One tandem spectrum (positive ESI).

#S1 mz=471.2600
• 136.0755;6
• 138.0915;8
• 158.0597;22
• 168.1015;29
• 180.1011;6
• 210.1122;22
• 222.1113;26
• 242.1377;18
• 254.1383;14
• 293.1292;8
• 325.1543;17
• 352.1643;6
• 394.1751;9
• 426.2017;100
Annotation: Precursor loses C2H7N to 426.2017. Small ions: 138.0915 C8H12NO+. Candidate ion formulas, none certain: C25H35N4O5+ 0.18. RT 182 s.

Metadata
Acquired on: LTQ Orbitrap
Run type: standard
Material: pure plant-isolated natural compound
Method: positive mode, LTQ Orbitrap
Data set: MSMS-Chooser-[PF017811-01]
Tags: Natural Products, Plant isolated compounds, Pure compounds
